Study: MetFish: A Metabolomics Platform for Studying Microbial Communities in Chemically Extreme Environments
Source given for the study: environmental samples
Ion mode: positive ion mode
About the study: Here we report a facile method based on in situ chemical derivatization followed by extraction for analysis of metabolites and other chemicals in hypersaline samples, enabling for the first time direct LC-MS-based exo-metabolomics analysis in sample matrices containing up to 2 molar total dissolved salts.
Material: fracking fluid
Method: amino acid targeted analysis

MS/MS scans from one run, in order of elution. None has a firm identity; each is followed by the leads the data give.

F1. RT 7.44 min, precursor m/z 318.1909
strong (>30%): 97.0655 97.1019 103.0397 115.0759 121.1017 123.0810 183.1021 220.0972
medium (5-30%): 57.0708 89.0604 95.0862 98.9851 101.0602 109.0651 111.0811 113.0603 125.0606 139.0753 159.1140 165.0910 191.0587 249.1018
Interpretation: Tentative composition C15H28NO6+. (p = 0.57).
Assigned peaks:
57.0708: C4H9+
89.0604: C4H9O2+
95.0862: C7H11+
97.0655: C6H9O+
97.1019: C7H13+
101.0602: C5H9O2+
103.0397: C4H7O3+
109.0651: C7H9O+
111.0811: C7H11O+
113.0603: C6H9O2+
115.0759: C6H11O2+
121.1017: C9H13+
123.0810: C8H11O+
125.0606: C7H9O2+
139.0753: C8H11O2+
165.0910: C10H13O2+
183.1021: C10H15O3+
220.0972: C12H14NO3+

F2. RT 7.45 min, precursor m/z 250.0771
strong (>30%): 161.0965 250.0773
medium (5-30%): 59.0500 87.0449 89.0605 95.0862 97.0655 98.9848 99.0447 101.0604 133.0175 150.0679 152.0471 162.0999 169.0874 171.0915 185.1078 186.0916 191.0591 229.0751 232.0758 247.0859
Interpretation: Low-mass fragments fit 169.0874 C9H13O3+, 89.0605 C4H9O2+, 87.0449 C4H7O2+, 59.0500 C3H7O+. Formula: undetermined. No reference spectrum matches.

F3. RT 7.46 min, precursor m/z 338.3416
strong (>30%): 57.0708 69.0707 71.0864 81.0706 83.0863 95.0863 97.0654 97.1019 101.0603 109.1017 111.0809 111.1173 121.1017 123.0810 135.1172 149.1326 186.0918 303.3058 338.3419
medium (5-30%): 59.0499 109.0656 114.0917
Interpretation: The ion is C22H44NO+. (p = 1.00).
Assigned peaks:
57.0708: C4H9+
59.0499: C3H7O+
69.0707: C5H9+
71.0864: C5H11+
81.0706: C6H9+
83.0863: C6H11+
95.0863: C7H11+
97.0654: C6H9O+
97.1019: C7H13+
109.0656: C7H9O+
109.1017: C8H13+
111.0809: C7H11O+
111.1173: C8H15+
114.0917: C6H12NO+
121.1017: C9H13+
123.0810: C8H11O+
135.1172: C10H15+
149.1326: C11H17+
303.3058: C22H39+
338.3419: precursor

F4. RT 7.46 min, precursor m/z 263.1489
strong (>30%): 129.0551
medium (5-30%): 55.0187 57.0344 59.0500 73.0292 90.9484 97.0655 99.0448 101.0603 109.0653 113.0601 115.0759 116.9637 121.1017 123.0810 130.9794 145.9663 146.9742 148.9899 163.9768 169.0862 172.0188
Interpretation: Tentative composition C12H23O6+. (p = 0.85).
Ranked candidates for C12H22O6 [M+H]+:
Etoglucid, C(COCCOCC1CO1)OCCOCC1CO1 0.46
1,2:5,6-Di-O-isopropylidene-glucitol, CC1(C)OCC(C(O)C(O)C2COC(C)(C)O2)O1 0.03
other 0.51
Assigned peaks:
55.0187: C3H3O+
57.0344: C3H5O+
59.0500: C3H7O+
73.0292: C3H5O2+
97.0655: C6H9O+
99.0448: C5H7O2+
101.0603: C5H9O2+
109.0653: C7H9O+
113.0601: C6H9O2+
115.0759: C6H11O2+
121.1017: C9H13+
123.0810: C8H11O+
129.0551: C6H9O3+
169.0862: C9H13O3+

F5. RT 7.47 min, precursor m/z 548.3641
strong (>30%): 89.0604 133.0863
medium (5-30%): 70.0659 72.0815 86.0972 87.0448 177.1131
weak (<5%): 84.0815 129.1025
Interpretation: Tentative composition C24H54NO12+. (p = 0.66).
Assigned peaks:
70.0659: C4H8N+
72.0815: C4H10N+
84.0815: C5H10N+
86.0972: C5H12N+
87.0448: C4H7O2+
89.0604: C4H9O2+
133.0863: C6H13O3+
177.1131: C8H17O4+

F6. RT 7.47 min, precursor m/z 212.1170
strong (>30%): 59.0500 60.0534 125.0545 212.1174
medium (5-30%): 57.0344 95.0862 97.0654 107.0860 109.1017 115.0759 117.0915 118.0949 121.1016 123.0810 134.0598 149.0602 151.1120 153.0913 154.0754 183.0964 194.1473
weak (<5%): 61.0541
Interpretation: Low-mass fragments fit 121.1016 C9H13+, 117.0915 C6H13O2+, 109.1017 C8H13+, 107.0860 C8H11+, 95.0862 C7H11+, 59.0500 C3H7O+. Formula: undetermined. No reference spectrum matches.

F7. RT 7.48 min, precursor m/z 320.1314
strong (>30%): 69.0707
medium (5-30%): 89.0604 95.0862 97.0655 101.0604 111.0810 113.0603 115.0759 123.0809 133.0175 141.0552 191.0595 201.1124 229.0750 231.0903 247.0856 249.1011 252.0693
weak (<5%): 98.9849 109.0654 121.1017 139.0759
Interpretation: Neutral losses: C5H8 to 252.0693. Low-mass fragments fit 141.0552 C7H9O3+, 123.0809 C8H11O+, 115.0759 C6H11O2+, 113.0603 C6H9O2+, 111.0810 C7H11O+, 101.0604 C5H9O2+, 97.0655 C6H9O+, 95.0862 C7H11+, 89.0604 C4H9O2+, 69.0707 C5H9+. Ranked ion formulas (unconfirmed): C17H22NO3S+, score 0.28. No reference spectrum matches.

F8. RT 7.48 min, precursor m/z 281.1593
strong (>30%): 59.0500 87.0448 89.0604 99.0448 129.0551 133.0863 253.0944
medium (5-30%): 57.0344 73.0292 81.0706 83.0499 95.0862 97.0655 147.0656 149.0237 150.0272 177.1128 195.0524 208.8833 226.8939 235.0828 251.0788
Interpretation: Tentative composition C12H25O7+. (p = 0.79).
Ranked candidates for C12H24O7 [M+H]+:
OCCOCCOC=COCCOCCOCCO 0.08
COC(=O)CCOCCOCCOCCOCCO 0.03
other 0.89
Assigned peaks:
57.0344: C3H5O+
59.0500: C3H7O+
73.0292: C3H5O2+
81.0706: C6H9+
83.0499: C5H7O+
87.0448: C4H7O2+
89.0604: C4H9O2+
95.0862: C7H11+
97.0655: C6H9O+
99.0448: C5H7O2+
129.0551: C6H9O3+
133.0863: C6H13O3+
147.0656: C6H11O4+
177.1128: C8H17O4+

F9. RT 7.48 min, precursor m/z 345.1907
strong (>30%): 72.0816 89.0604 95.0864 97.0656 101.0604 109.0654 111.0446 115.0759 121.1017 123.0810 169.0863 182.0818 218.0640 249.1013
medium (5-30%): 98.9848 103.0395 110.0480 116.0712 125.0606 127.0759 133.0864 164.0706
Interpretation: Low-mass fragments fit 133.0864 C6H13O3+, 127.0759 C7H11O2+, 125.0606 C7H9O2+, 123.0810 C8H11O+, 121.1017 C9H13+, 116.0712 C5H10NO2+, 115.0759 C6H11O2+, 111.0446 C6H7O2+, 109.0654 C7H9O+, 103.0395 C4H7O3+, 101.0604 C5H9O2+, 97.0656 C6H9O+, 95.0864 C7H11+, 89.0604 C4H9O2+, 72.0816 C4H10N+. Often a marker: 133.0864 (polyethylene glycol unit), 89.0604 (polyethylene glycol unit); isomers are possible. Formula: undetermined. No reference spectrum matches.

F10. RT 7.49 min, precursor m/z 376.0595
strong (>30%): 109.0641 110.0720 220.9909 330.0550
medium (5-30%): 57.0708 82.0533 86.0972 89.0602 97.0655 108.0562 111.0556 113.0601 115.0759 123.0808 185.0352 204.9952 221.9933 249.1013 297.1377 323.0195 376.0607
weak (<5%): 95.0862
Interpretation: Neutral losses: CH2O2 to 330.0550. Low-mass fragments fit 123.0808 C8H11O+, 115.0759 C6H11O2+, 113.0601 C6H9O2+, 111.0556 C5H7N2O+, 110.0720 C5H8N3+, 108.0562 C5H6N3+, 97.0655 C6H9O+, 89.0602 C4H9O2+, 86.0972 C5H12N+, 57.0708 C4H9+. Often a marker: 110.0720 (histidine immonium); isomers are possible. Formula: undetermined. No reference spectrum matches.

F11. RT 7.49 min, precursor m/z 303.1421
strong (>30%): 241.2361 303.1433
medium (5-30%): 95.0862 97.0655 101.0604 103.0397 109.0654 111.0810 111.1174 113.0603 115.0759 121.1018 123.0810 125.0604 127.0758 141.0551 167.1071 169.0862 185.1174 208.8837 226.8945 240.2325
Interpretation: Tentative composition C12H24NaO7+. This ion alone may not settle the call. (p = 0.78).
Assigned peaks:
95.0862: C7H11+
97.0655: C6H9O+
101.0604: C5H9O2+
103.0397: C4H7O3+
109.0654: C7H9O+
111.0810: C7H11O+
111.1174: C8H15+
113.0603: C6H9O2+
115.0759: C6H11O2+
121.1018: C9H13+
123.0810: C8H11O+
125.0604: C7H9O2+
127.0758: C7H11O2+
141.0551: C7H9O3+
167.1071: C10H15O2+
169.0862: C9H13O3+
185.1174: C10H17O3+
303.1433: precursor

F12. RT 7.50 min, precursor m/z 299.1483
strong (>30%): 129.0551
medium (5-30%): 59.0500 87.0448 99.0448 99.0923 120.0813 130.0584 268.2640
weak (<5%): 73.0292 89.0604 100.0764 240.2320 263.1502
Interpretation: Low-mass fragments fit 129.0551 C6H9O3+, 120.0813 C8H10N+, 99.0923 C5H11N2+, 99.0448 C5H7O2+, 87.0448 C4H7O2+, 59.0500 C3H7O+. Ranked ion formulas (unconfirmed): C15H23O6+, score 0.12. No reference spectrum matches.

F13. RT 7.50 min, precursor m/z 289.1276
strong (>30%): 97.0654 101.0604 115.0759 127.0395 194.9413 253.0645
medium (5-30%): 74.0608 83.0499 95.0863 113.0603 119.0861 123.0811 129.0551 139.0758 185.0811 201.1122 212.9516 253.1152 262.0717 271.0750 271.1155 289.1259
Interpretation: Low-mass fragments fit 129.0551 C6H9O3+, 127.0395 C6H7O3+, 123.0811 C8H11O+, 119.0861 C9H11+, 115.0759 C6H11O2+, 113.0603 C6H9O2+, 101.0604 C5H9O2+, 97.0654 C6H9O+, 95.0863 C7H11+, 83.0499 C5H7O+, 74.0608 C3H8NO+. Formula: undetermined. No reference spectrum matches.

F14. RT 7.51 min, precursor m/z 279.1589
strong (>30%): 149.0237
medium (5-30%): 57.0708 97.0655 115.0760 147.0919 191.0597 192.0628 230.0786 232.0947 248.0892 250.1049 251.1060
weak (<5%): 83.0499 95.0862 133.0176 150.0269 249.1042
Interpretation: Ion C16H23O4+, likely [M+H]+ of C16H22O4; structure open. (p = 0.90).
Ranked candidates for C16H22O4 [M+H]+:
Diisobutyl phthalate, CC(C)COC(=O)c1ccccc1C(=O)OCC(C)C 0.09
Dibutyl phthalate, CCCCOC(=O)c1ccccc1C(=O)OCCCC 0.06
Octyl hydrogen phthalate, CCCCCCCCOC(=O)c1ccccc1C(=O)O 0.04
other 0.81
Assigned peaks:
57.0708: C4H9+
83.0499: C5H7O+
95.0862: C7H11+
97.0655: C6H9O+
115.0760: C6H11O2+
149.0237: C8H5O3+

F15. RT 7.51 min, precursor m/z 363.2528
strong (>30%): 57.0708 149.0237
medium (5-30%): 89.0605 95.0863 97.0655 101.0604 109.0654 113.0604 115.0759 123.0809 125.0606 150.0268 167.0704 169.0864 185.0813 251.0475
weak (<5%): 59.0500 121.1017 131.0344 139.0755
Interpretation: Likely Diheptyl phthalate, CCCCCCCOC(=O)c1ccccc1C(=O)OCCCCCCC or a close isomer (C22H34O4, [M+H]+). (p = 0.80).
Ranked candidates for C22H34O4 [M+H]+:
Diheptyl phthalate, CCCCCCCOC(=O)c1ccccc1C(=O)OCCCCCCC 0.45
Diisoheptyl phthalate, CC(C)CCCCOC(=O)c1ccccc1C(=O)OCCCCC(C)C 0.24
bis(3-ethylpentan-3-yl) benzene-1,2-dicarboxylate, CCC(CC)(CC)OC(=O)c1ccccc1C(=O)OC(CC)(CC)CC 0.05
bis(2-ethylpentyl) benzene-1,2-dicarboxylate, CCCC(CC)COC(=O)c1ccccc1C(=O)OCC(CC)CCC 0.04
other 0.22
Assigned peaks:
57.0708: C4H9+
59.0500: C3H7O+
95.0863: C7H11+
97.0655: C6H9O+
101.0604: C5H9O2+
109.0654: C7H9O+
113.0604: C6H9O2+
115.0759: C6H11O2+
121.1017: C9H13+
123.0809: C8H11O+
125.0606: C7H9O2+
131.0344: C5H7O4+
139.0755: C8H11O2+
149.0237: C8H5O3+
167.0704: C9H11O3+
169.0864: C9H13O3+
185.0813: C9H13O4+

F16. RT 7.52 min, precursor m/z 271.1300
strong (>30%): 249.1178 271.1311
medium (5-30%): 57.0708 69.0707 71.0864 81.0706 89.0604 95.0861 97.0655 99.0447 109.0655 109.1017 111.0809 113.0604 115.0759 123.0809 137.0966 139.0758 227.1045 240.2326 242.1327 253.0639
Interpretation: Low-mass fragments fit 137.0966 C9H13O+, 123.0809 C8H11O+, 115.0759 C6H11O2+, 113.0604 C6H9O2+, 111.0809 C7H11O+, 109.1017 C8H13+, 109.0655 C7H9O+, 99.0447 C5H7O2+, 97.0655 C6H9O+, 95.0861 C7H11+, 89.0604 C4H9O2+, 81.0706 C6H9+, 71.0864 C5H11+, 69.0707 C5H9+, 57.0708 C4H9+. Often a marker: 89.0604 (polyethylene glycol unit); isomers are possible. Formula: undetermined. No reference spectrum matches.

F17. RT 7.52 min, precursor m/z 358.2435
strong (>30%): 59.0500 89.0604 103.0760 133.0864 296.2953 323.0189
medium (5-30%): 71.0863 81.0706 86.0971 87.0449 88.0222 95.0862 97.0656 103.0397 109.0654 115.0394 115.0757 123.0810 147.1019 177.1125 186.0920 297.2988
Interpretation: Tentative composition C15H36NO8+. (p = 0.67).
Ranked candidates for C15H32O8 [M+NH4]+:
COCCOCCOCCOCCOCCOCCOCCO 0.45
other 0.55
Assigned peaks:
59.0500: C3H7O+
71.0863: C5H11+
81.0706: C6H9+
87.0449: C4H7O2+
89.0604: C4H9O2+
95.0862: C7H11+
97.0656: C6H9O+
103.0397: C4H7O3+
103.0760: C5H11O2+
109.0654: C7H9O+
115.0394: C5H7O3+
115.0757: C6H11O2+
123.0810: C8H11O+
133.0864: C6H13O3+
147.1019: C7H15O3+
177.1125: C8H17O4+

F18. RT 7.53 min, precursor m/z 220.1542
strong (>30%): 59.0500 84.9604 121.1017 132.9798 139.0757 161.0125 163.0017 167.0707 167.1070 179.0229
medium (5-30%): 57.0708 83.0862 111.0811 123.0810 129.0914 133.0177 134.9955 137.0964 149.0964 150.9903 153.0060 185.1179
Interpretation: Tentative composition C10H22NO4+. (p = 0.81).
Assigned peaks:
57.0708: C4H9+
59.0500: C3H7O+
83.0862: C6H11+
111.0811: C7H11O+
121.1017: C9H13+
123.0810: C8H11O+
129.0914: C7H13O2+
137.0964: C9H13O+
139.0757: C8H11O2+
149.0964: C10H13O+
167.1070: C10H15O2+
185.1179: C10H17O3+

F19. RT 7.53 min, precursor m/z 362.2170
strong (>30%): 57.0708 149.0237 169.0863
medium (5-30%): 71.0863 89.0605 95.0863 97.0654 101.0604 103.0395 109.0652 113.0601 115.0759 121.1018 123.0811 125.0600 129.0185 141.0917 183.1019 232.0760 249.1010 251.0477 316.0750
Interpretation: Tentative composition C17H32NO7+. (p = 0.72).
Assigned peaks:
57.0708: C4H9+
71.0863: C5H11+
89.0605: C4H9O2+
95.0863: C7H11+
97.0654: C6H9O+
101.0604: C5H9O2+
103.0395: C4H7O3+
109.0652: C7H9O+
113.0601: C6H9O2+
115.0759: C6H11O2+
121.1018: C9H13+
123.0811: C8H11O+
125.0600: C7H9O2+
129.0185: C5H5O4+
141.0917: C8H13O2+
149.0237: C8H5O3+
169.0863: C9H13O3+
183.1019: C10H15O3+

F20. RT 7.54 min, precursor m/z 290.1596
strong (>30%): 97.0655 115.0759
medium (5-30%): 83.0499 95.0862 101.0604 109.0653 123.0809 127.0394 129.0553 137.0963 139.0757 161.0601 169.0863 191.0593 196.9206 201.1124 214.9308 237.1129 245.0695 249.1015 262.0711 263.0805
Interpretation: Ion C13H24NO6+, likely [M+NH4]+ of C13H20O6; structure open. This scan alone may not settle the call. (p = 0.84).
Ranked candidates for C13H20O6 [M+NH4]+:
6,8-dioxotridecanedioic acid, O=C(O)CCCCC(=O)CC(=O)CCCCC(=O)O 0.04
CCC1CC(=O)OC(C)CC(=O)OC(C)CC(=O)O1 0.03
CC(C)(CC(=O)CC(=O)CC(C)(C)C(=O)O)C(=O)O (in silico) 0.03
other 0.90
Assigned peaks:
83.0499: C5H7O+
95.0862: C7H11+
97.0655: C6H9O+
101.0604: C5H9O2+
109.0653: C7H9O+
115.0759: C6H11O2+
123.0809: C8H11O+
127.0394: C6H7O3+
129.0553: C6H9O3+
137.0963: C9H13O+
139.0757: C8H11O2+
161.0601: C10H9O2+
169.0863: C9H13O3+
201.1124: C10H17O4+
237.1129: C13H17O4+

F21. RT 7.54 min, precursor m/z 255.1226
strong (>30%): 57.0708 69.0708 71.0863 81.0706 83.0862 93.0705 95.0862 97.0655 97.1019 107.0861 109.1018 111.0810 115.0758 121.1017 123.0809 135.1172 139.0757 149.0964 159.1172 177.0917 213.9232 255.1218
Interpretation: Neutral losses: C5H8O4 to 123.0809, C6H10O5 to 93.0705. Low-mass fragments fit 135.1172 C10H15+, 123.0809 C8H11O+, 121.1017 C9H13+, 115.0758 C6H11O2+, 111.0810 C7H11O+, 109.1018 C8H13+, 107.0861 C8H11+, 97.1019 C7H13+, 97.0655 C6H9O+, 95.0862 C7H11+, 93.0705 C7H9+, 83.0862 C6H11+, 81.0706 C6H9+, 71.0863 C5H11+, 69.0708 C5H9+, 57.0708 C4H9+. Formula: undetermined. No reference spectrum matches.

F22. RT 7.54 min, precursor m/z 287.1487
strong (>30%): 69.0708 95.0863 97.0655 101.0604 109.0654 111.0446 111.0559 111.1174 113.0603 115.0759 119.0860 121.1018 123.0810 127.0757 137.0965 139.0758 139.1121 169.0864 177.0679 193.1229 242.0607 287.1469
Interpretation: Neutral losses: C6H8O6 to 111.1174. Low-mass fragments fit 127.0757 C7H11O2+, 123.0810 C8H11O+, 121.1018 C9H13+, 119.0860 C9H11+, 115.0759 C6H11O2+, 113.0603 C6H9O2+, 111.1174 C8H15+, 111.0559 C5H7N2O+, 111.0446 C6H7O2+, 109.0654 C7H9O+, 101.0604 C5H9O2+, 97.0655 C6H9O+, 95.0863 C7H11+, 69.0708 C5H9+. Formula: undetermined. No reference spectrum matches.
